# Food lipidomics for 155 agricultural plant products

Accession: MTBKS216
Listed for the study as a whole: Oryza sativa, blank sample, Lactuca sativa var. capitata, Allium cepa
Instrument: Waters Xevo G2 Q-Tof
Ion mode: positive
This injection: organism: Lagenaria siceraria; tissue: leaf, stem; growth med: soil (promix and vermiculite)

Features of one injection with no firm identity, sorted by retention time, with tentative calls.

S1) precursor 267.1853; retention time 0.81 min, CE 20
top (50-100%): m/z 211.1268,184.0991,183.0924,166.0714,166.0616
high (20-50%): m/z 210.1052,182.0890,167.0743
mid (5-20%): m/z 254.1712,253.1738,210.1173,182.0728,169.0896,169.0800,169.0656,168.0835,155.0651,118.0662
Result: The ion is C18H23N2+. A better scan would help confirm this. Much of the strong signal is not assigned to this ion.

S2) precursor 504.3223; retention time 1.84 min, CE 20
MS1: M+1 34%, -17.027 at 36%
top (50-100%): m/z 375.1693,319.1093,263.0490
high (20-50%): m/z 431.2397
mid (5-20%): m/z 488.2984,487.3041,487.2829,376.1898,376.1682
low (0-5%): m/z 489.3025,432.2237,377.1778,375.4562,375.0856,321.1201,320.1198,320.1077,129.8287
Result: Best ion formula, uncertain: C29H47NO4P+. This ion alone may not settle the call.

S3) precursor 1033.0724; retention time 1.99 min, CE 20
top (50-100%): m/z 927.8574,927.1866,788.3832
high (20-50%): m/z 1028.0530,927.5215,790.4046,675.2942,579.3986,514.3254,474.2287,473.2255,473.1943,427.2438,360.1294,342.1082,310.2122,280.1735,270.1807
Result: Reads as multiply charged ion. This ion alone may not settle the call. The spectrum may be mixed.

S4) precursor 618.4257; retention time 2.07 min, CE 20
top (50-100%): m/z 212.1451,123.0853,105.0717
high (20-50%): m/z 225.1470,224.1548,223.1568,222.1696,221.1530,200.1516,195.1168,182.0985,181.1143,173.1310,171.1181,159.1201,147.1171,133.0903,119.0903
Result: Small ions: 171.1181 C13H15+, 147.1171 C11H15+.

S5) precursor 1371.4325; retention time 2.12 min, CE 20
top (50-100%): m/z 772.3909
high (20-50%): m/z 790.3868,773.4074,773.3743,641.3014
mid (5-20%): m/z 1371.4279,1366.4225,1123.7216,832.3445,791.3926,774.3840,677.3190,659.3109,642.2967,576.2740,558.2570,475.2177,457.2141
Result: Reads as multiply charged ion. This ion alone may not settle the call. The spectrum may be mixed.

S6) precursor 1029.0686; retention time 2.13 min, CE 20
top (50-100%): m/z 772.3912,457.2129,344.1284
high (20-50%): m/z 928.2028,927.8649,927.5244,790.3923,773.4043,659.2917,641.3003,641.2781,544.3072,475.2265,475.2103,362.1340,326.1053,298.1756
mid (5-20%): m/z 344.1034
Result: Reads as multiply charged ion. This ion alone may not settle the call. The spectrum may be mixed.

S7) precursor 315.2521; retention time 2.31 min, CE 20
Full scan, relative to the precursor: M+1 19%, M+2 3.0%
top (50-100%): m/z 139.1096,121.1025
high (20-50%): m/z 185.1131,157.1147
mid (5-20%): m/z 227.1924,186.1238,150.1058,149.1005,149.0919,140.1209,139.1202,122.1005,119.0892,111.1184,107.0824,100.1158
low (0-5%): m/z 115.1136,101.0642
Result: The ion is C18H35O4+. A better scan would help confirm this. Much of the strong signal is not assigned to this ion.

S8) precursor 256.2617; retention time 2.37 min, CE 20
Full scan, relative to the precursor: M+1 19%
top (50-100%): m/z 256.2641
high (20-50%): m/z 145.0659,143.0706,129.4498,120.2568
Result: Best ion formula, uncertain: C16H34NO+. A better scan would help confirm this.

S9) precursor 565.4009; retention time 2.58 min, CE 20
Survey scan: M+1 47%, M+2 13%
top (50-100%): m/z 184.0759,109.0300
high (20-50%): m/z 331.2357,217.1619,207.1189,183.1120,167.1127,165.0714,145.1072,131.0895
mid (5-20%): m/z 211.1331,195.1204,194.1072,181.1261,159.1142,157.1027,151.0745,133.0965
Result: Small ions: 133.0965 C5H13N2O2+.

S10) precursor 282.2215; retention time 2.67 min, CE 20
top (50-100%): m/z 134.0974 [C9H12N+]
high (20-50%): m/z 282.2226 [C20H28N+ (precursor)]
mid (5-20%): m/z 211.1376,210.1290 [C15H16N+ (loss of C5H12)],135.1011
low (0-5%): m/z 211.1232,169.0958,142.0476,135.0797,134.0715,119.0770,117.0680,106.0675,102.0957
Result: Likely DBDPA, CC(C)(C)c1ccc(Nc2ccc(C(C)(C)C)cc2)cc1 (C20H27N, [M+H]+). A better scan would help confirm this.
Ranked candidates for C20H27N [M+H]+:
  DBDPA, CC(C)(C)c1ccc(Nc2ccc(C(C)(C)C)cc2)cc1 76%
  something else 24%

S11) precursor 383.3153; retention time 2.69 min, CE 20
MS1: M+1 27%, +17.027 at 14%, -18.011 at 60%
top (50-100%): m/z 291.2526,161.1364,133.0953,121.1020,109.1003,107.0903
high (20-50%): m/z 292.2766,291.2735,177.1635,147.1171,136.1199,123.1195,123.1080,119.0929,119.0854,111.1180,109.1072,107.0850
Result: Best ion formula, uncertain: C23H43O4+. A better scan would help confirm this. Much of the strong signal is not assigned to this ion.

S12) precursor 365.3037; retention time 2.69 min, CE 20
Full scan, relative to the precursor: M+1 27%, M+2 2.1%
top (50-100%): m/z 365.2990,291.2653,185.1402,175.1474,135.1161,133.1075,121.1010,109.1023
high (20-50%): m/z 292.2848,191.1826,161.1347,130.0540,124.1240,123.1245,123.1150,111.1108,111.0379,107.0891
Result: Small ions: 121.1010 C9H13+, 109.1023 C8H13+.

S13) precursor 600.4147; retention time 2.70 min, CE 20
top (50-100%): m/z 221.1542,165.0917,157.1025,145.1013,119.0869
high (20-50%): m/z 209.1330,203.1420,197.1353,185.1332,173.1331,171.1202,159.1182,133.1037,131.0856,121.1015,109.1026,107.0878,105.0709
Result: Small ions: 173.1331 C13H17+, 159.1182 C12H15+, 157.1025 C12H13+, 145.1013 C11H13+, 131.0856 C10H11+, 121.1015 C9H13+, 105.0709 C8H9+.

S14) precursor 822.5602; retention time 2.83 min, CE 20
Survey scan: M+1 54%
top (50-100%): m/z 184.0746 [C5H15NO4P+]
low (0-5%): m/z 806.4355,502.3393,335.2502,186.0859,185.0789,185.0622
Result: Likely formula C46H80NO9P ([M+H]+, ion C46H81NO9P+).

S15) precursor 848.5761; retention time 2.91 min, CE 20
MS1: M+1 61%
top (50-100%): m/z 184.0745 [C5H15NO4P+]
high (20-50%): m/z 848.5850 [C48H83NO9P+ (precursor)]
low (0-5%): m/z 842.0554,186.1800,185.0726
Result: Likely formula C48H82NO9P ([M+H]+, ion C48H83NO9P+).

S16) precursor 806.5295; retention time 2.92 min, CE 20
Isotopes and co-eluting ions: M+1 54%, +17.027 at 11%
top (50-100%): m/z 665.5085 [C43H70O3P+]
high (20-50%): m/z 387.2880 [C25H39O3+]
mid (5-20%): m/z 806.5196,667.5218,667.4994,666.5189,666.4827,476.1190,371.2841 [C24H37NO2+•],331.2722,331.2537,247.1948,133.1011 [C10H13+]
low (0-5%): m/z 597.4369,594.4641 [C35H65NO4P+],405.2943,335.2586 [C21H35O3+],175.1444
Result: Likely the lipid PE 40:7;O (C45H76NO9P, [M+H]+).

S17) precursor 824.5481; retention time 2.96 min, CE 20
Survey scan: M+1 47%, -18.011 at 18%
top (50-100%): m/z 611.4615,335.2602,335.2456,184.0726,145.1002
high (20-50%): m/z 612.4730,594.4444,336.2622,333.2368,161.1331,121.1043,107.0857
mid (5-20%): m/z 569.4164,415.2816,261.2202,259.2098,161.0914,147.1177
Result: Small ions: 161.1331 C12H17+, 161.0914 C6H13N2O3+, 147.1177 C11H15+, 107.0857 C8H11+.

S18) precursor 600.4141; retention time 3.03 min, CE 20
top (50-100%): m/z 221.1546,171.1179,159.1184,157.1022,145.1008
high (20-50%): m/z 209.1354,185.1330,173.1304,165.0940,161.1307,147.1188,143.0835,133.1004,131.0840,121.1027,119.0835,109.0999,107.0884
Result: Small ions: 171.1179 C13H15+, 157.1022 C12H13+, 145.1008 C11H13+.

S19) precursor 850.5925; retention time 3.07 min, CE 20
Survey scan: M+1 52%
top (50-100%): m/z 184.0736 [C5H15NO4P+]
high (20-50%): m/z 850.5822
mid (5-20%): m/z 185.0785
Result: Likely formula C48H84NO9P ([M+H]+, ion C48H85NO9P+). Likely class: Glycerophospholipids.

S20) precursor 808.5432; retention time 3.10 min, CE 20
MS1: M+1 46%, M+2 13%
top (50-100%): m/z 667.5311 [C43H71O5+]
high (20-50%): m/z 808.5406,668.5318,388.2902,387.2936 [C28H37N+•]
mid (5-20%): m/z 669.5165,666.5168,387.2690,331.2623 [C22H35O2+],303.2714,289.2222,205.1624,175.1503,119.0893
low (0-5%): m/z 765.5057 [C43H74O9P+ (loss of C2H5N)],642.4214,205.1507,147.1152
Result: Likely the lipid PE 40:6;O (C45H78NO9P, [M+H]+).

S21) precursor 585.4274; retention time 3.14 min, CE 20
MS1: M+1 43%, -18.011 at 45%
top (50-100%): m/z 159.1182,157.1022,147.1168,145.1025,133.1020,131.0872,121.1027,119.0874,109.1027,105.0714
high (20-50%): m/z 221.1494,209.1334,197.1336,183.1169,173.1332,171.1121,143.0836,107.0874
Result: Likely formula C40H56O3 ([M+H]+, ion C40H57O3+).

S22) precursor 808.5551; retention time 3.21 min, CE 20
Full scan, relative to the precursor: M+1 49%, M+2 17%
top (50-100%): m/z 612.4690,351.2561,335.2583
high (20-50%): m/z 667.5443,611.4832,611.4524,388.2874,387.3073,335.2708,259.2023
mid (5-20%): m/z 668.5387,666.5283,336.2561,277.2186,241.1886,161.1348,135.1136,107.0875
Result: Losses from the precursor: C2H8NO4P to 667.5443.

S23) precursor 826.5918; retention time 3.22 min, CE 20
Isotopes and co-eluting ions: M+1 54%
top (50-100%): m/z 184.0738 [C5H15NO4P+]
high (20-50%): m/z 826.5941 [C46H85NO9P+ (precursor)]
mid (5-20%): m/z 185.0777
low (0-5%): m/z 689.5993,339.7785,331.2753
Result: Likely the lipid PC 38:4;O (C46H84NO9P, [M+H]+).

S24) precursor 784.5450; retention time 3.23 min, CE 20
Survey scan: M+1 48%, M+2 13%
top (50-100%): m/z 643.5308 [C41H71O5+],387.2872
high (20-50%): m/z 784.5455 [C43H79NO9P+ (precursor)],644.5300,331.2641 [C22H35O2+]
mid (5-20%): m/z 645.5311,388.2957 [C25H40O3+•],332.2651,175.1497 [C13H19+]
low (0-5%): m/z 741.4615,405.3024,369.2785,348.2553,313.2675,289.2139,213.1513,177.1098,147.1171
Result: Best ion formula, uncertain: C43H79NO9P+.

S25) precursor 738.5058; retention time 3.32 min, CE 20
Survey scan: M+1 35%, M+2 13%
top (50-100%): m/z 337.2690,306.2810 [C20H36NO+],304.2654 [C20H34NO+]
high (20-50%): m/z 338.2832,335.2691,335.2522,306.2647 [C16H36NO4+],305.2668
mid (5-20%): m/z 339.2890,337.2874 [C18H42O3P+],336.2707 [C24H34N+],309.3048,308.2772,307.2912,307.2760,133.1011 [C10H13+],109.1020 [C8H13+]
low (0-5%): m/z 306.2059
Result: [M+H]+ of C41H72NO8P; a weak lead is LNAPE 36:5|LNAPE 18:2/N-18:3, CCC=CCC=CCC=CCCCCCCCC(=O)NCCOP(=O)(O)OCC(O)COC(=O)CCCCCCCC=CCC=CCCCCC or something close to it. Likely class: Glycerophospholipids.
Ranked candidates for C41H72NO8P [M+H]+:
  LNAPE 36:5|LNAPE 18:2/N-18:3, CCC=CCC=CCC=CCCCCCCCC(=O)NCCOP(=O)(O)OCC(O)COC(=O)CCCCCCCC=CCC=CCCCCC 51%
  something else 49%
